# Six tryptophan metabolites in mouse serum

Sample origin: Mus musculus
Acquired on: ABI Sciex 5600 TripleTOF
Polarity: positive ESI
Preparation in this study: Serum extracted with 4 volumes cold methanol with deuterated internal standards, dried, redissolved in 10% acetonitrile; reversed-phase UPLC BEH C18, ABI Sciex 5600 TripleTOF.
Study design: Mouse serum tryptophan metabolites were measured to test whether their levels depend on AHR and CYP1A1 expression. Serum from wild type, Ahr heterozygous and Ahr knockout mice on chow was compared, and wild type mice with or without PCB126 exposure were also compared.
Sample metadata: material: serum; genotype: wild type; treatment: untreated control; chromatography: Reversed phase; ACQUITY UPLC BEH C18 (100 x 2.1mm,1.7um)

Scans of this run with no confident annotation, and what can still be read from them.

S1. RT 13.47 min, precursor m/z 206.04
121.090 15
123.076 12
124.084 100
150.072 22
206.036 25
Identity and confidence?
Reads as inorganic or metal-containing ion. This scan alone may not settle the call. (p = 0.78)

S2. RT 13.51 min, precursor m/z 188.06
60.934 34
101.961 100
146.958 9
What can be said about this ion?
Reads as inorganic or metal-containing ion. This scan alone may not settle the call. (p = 0.78)

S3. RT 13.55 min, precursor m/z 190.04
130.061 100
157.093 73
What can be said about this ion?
Reads as inorganic or metal-containing ion. This scan alone may not settle the call. (p = 0.78)

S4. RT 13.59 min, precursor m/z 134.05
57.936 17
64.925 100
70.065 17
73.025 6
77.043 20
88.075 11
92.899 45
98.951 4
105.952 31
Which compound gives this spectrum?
Reads as inorganic or metal-containing ion. (p = 0.80)

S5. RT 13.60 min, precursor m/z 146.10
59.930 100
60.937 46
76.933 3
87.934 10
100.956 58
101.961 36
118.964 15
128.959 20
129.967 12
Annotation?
Reads as inorganic or metal-containing ion. (p = 0.80)

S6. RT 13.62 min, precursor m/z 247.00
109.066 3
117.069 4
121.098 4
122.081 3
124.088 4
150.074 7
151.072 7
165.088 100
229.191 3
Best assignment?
Reads as inorganic or metal-containing ion. This scan alone may not settle the call. (p = 0.78)

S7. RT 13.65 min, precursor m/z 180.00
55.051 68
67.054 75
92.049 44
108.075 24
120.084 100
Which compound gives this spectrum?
Reads as inorganic or metal-containing ion. This scan alone may not settle the call. (p = 0.78)

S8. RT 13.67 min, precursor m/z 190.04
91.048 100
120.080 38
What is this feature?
Reads as inorganic or metal-containing ion. This scan alone may not settle the call. (p = 0.78)

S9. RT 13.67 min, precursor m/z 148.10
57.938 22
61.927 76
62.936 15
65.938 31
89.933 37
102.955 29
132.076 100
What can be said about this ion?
Reads as inorganic or metal-containing ion. This scan alone may not settle the call. (p = 0.78)

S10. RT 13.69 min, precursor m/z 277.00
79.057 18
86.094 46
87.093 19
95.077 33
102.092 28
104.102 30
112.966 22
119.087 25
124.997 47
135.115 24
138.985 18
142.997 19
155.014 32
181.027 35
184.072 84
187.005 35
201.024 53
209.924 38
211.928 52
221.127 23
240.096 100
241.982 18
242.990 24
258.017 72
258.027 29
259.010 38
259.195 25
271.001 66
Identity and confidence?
Small ions: 142.997 C5H3O5+. Formula: undetermined. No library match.

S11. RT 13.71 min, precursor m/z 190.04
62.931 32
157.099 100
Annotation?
Reads as inorganic or metal-containing ion. This scan alone may not settle the call. (p = 0.78)

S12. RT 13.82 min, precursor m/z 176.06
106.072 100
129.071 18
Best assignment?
Reads as inorganic or metal-containing ion. This scan alone may not settle the call. (p = 0.78)

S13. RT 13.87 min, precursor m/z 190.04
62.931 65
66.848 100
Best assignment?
Reads as inorganic or metal-containing ion. This scan alone may not settle the call. (p = 0.78)

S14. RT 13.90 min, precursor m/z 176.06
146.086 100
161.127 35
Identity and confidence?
Reads as inorganic or metal-containing ion. This scan alone may not settle the call. (p = 0.78)

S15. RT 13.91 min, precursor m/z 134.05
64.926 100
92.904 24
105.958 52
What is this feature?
Reads as inorganic or metal-containing ion. This scan alone may not settle the call. (p = 0.78)

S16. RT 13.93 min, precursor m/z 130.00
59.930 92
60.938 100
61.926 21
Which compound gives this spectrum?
Reads as inorganic or metal-containing ion. This scan alone may not settle the call. (p = 0.78)

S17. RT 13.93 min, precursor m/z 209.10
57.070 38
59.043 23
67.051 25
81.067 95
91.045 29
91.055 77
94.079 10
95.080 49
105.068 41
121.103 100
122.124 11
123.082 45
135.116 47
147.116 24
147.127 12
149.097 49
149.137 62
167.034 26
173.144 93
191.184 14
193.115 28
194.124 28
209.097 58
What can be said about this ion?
Reads as inorganic or metal-containing ion. This scan alone may not settle the call. (p = 0.78)

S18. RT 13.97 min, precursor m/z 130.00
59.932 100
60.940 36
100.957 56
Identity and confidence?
Reads as inorganic or metal-containing ion. This scan alone may not settle the call. (p = 0.78)

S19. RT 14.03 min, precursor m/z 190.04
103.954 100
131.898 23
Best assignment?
Reads as inorganic or metal-containing ion. This scan alone may not settle the call. (p = 0.78)
